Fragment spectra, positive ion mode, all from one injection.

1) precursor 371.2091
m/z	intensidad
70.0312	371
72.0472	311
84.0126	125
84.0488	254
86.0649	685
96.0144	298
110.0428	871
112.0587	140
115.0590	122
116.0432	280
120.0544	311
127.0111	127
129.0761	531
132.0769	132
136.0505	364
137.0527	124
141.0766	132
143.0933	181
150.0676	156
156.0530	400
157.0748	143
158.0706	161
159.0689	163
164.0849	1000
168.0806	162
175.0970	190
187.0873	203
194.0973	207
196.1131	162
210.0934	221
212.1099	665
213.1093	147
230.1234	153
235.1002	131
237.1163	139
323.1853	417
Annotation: Small ions: 158.0706 C9H8N3+, 141.0766 C5H9N4O+. Retention time: 147 s.

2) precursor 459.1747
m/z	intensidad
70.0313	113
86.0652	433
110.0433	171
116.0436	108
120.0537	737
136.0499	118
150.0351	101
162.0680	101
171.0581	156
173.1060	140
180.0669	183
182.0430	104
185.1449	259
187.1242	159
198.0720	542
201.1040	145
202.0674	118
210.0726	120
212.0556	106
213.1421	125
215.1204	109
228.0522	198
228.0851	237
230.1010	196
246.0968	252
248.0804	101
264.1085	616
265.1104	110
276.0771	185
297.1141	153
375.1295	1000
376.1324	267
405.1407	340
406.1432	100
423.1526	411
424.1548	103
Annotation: Losses from the precursor: 2 H2O to 423.1526, 3 H2O to 405.1407. Retention time: 148 s.

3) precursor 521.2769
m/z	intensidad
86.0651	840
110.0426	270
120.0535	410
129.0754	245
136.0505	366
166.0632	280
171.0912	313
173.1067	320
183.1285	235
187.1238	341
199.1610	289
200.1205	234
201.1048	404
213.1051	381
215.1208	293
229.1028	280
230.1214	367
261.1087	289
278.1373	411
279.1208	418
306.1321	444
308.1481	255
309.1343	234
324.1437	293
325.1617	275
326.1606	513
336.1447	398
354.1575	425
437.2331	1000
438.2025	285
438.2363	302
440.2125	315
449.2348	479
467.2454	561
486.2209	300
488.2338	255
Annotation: Losses from the precursor: 3 H2O to 467.2454. Small ions: 173.1067 C11H13N2+, 171.0912 C11H11N2+. Retention time: 158 s.

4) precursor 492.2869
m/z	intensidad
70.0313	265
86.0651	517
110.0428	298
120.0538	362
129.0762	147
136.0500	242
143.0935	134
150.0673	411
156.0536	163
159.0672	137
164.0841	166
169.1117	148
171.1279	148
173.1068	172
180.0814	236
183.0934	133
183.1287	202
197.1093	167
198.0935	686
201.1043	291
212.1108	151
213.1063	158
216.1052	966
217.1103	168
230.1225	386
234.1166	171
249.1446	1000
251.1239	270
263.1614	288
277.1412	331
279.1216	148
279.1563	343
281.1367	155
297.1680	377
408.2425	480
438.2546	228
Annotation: Losses from the precursor: 3 H2O to 438.2546. Small ions: 173.1068 C11H13N2+. Retention time: 159 s.

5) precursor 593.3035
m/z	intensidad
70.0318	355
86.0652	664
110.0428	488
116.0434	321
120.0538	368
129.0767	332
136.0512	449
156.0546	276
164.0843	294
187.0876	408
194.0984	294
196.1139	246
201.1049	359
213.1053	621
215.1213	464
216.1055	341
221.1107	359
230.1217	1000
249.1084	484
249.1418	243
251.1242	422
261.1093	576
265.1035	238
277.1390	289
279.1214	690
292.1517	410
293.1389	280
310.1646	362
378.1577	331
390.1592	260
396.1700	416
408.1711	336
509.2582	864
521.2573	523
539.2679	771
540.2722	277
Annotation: Unknown. Retention time: 160 s.

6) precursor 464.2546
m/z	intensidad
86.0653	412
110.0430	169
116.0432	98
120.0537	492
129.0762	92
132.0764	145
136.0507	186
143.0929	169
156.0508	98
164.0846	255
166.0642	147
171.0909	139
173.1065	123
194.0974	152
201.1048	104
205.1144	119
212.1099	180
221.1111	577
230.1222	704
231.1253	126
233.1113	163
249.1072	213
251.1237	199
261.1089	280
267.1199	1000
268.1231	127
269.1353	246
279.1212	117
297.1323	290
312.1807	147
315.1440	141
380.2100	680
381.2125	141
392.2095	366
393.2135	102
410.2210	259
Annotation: Losses from the precursor: 3 H2O to 410.2210. Small ions: 173.1065 C11H13N2+, 171.0909 C11H11N2+. Retention time: 164 s.

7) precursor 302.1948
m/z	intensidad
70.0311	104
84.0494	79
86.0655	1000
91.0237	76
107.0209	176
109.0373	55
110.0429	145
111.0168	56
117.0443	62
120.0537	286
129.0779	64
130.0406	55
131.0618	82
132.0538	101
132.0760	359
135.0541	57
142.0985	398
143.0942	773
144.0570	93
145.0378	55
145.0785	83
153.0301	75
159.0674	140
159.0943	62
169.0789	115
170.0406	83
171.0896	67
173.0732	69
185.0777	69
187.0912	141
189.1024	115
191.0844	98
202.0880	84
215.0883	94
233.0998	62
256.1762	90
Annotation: Unknown. Retention time: 165 s.

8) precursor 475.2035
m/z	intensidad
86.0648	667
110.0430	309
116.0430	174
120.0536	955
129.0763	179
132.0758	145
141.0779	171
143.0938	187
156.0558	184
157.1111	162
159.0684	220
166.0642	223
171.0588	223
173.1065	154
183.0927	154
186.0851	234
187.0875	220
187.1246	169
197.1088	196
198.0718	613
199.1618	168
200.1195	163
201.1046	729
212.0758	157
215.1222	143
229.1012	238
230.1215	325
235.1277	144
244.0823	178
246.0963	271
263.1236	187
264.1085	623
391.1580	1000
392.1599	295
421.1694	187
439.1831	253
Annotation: Losses from the precursor: 2 H2O to 439.1831, 3 H2O to 421.1694. Small ions: 173.1065 C11H13N2+. Retention time: 168 s.

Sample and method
Sample origin: Amanita silvicola
MS platform: impact HD
Study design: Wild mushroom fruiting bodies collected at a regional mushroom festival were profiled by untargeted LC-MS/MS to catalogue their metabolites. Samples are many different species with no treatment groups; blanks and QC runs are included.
Extract: methanol
Material: mushroom fruiting body tissue
Setting: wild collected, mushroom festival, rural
Study: Mount Pisgah Mushrooms 2019 Samples
Repository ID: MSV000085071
